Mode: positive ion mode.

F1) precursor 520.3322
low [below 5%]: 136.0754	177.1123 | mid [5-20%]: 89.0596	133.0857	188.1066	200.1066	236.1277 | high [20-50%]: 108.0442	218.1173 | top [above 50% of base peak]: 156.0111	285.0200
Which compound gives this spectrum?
The ion is C22H50NO12+. This scan alone may not settle the call. RT = 133 s

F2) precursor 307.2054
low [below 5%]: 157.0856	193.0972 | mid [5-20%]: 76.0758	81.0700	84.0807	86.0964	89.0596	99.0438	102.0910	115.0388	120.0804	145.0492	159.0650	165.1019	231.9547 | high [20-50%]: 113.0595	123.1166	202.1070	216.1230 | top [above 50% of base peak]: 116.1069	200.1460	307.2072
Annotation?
By mass alone: 123.1166 C9H15+, 116.1069 C6H14NO+, 102.0910 C5H12NO+, 99.0438 C5H7O2+, 89.0596 C4H9O2+, 86.0964 C5H12N+, 84.0807 C5H10N+, 81.0700 C6H9+, 76.0758 C3H10NO+. RT = 134 s

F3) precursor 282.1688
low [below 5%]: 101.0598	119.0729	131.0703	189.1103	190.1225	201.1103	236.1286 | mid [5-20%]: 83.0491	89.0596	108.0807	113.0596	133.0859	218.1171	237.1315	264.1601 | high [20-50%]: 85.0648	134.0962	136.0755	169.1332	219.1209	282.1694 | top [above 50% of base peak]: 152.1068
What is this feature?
Tentative composition C15H24NO4+. Confidence 0.65. RT = 134 s.
Assigned peaks: m/z 282.1694 C15H24NO4+ precursor | m/z 218.1171 C13H16NO2+ | m/z 152.1068 C9H14NO+ | m/z 136.0755 C8H10NO+ | m/z 134.0962 C9H12N+ | m/z 131.0703 C6H11O3+ | m/z 113.0596 C6H9O2+ | m/z 108.0807 C7H10N+ | m/z 85.0648 C5H9O+ | m/z 83.0491 C5H7O+

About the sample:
Sample origin: Homo sapiens
Mass spectrometer: Q Exactive
Method: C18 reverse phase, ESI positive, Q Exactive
Clinical group: no disease reported
Material: tooth powder
Extract: methanol-water (1:1)
Project: phase2 1000 teeth
MassIVE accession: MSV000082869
